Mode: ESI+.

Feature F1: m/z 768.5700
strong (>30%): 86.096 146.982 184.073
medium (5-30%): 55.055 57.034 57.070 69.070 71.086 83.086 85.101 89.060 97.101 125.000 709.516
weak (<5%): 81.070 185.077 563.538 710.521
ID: By mass alone: 97.101 C7H13+, 89.060 C4H9O2+, 86.096 C5H12N+, 85.101 C6H13+, 83.086 C6H11+, 71.086 C5H11+, 69.070 C5H9+, 57.070 C4H9+. No formula scored well. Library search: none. Observed at 5.9 min.

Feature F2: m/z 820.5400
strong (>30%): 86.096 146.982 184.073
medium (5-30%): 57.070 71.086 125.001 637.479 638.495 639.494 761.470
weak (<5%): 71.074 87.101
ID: Tentative composition C44H80NNaO9P+. This ion alone may not settle the call. Observed at 5.9 min.

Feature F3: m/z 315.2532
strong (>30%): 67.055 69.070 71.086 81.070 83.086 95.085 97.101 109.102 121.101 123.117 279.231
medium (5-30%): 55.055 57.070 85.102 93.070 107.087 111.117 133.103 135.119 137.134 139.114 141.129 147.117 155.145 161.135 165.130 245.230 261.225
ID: Neutral losses: 2 H2O to 279.231. Peaks explained: 279.231 C18H31O2+, 95.085 C7H11+, 81.070 C6H9+. Tentatively the lipid FA 18:1;O2 (C18H34O4, [M+H]+). Observed at 5.9 min.

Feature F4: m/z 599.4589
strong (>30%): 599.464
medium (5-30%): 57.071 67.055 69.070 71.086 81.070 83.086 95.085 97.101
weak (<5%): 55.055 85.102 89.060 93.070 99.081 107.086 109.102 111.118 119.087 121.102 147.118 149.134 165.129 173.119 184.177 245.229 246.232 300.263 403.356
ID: Tentative composition C36H64NaO5+. This ion alone may not settle the call. Observed at 5.9 min.

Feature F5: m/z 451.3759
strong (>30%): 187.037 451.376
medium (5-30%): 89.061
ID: Tentative composition C28H51O4+. This scan alone may not settle the call. Some main peaks are unassigned, so the spectrum may be mixed. Observed at 5.9 min.

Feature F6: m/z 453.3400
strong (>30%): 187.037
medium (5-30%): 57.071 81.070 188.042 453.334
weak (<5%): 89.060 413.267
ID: By mass alone: 81.070 C6H9+, 57.071 C4H9+. No formula scored well. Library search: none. Observed at 5.9 min.

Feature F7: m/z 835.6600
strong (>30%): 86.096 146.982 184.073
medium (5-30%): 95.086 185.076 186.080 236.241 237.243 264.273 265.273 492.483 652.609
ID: Ion formula C47H93N2NaO6P+; adduct and structure open. This scan alone may not settle the call. Observed at 5.9 min.

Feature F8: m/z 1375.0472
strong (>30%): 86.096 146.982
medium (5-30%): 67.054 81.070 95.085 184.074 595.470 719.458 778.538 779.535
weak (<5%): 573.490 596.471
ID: By mass alone: 95.085 C7H11+, 86.096 C5H12N+, 81.070 C6H9+, 67.054 C5H7+. No formula scored well. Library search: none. Observed at 6.0 min.

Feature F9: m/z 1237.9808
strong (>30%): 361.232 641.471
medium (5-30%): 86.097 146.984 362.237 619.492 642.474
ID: Tentative composition C76H133O12+. This ion alone may not settle the call. Some main peaks are unassigned, so the spectrum may be mixed. Observed at 6.0 min.

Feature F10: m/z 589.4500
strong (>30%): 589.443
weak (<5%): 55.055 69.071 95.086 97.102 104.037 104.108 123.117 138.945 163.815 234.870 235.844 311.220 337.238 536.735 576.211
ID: Tentative composition C36H61O6+. This scan alone may not settle the call. Observed at 6.0 min.

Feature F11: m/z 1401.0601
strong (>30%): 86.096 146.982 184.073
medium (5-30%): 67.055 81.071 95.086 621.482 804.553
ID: By mass alone: 95.086 C7H11+, 86.096 C5H12N+, 81.071 C6H9+, 67.055 C5H7+. No formula scored well. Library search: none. Observed at 6.0 min.

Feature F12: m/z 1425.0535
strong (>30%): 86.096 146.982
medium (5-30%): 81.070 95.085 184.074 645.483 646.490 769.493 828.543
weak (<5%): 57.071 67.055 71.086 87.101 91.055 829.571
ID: By mass alone: 95.085 C7H11+, 86.096 C5H12N+, 81.070 C6H9+. No formula scored well. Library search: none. Observed at 6.0 min.

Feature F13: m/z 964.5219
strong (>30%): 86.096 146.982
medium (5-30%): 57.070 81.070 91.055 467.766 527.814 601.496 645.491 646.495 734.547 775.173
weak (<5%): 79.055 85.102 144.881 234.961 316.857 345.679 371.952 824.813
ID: By mass alone: 91.055 C7H7+, 86.096 C5H12N+, 81.070 C6H9+, 57.070 C4H9+. Possible markers: 86.096 (leucine or isoleucine immonium). No formula scored well. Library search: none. Observed at 6.1 min.

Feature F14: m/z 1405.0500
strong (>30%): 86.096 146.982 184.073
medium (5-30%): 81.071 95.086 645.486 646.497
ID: By mass alone: 95.086 C7H11+, 86.096 C5H12N+, 81.071 C6H9+. No formula scored well. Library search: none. Observed at 6.1 min.

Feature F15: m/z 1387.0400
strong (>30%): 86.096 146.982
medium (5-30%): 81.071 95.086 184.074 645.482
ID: By mass alone: 95.086 C7H11+, 86.096 C5H12N+, 81.071 C6H9+. No formula scored well. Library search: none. Observed at 6.1 min.

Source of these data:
Sample origin: Homo sapiens
Mass spectrometer: Q Exactive
Preparation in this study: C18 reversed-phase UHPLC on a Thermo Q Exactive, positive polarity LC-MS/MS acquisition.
Method: C18 RP-UHPLC, positive mode, Q Exactive
Material: blood plasma
Project: ONR HumanStudy
MassIVE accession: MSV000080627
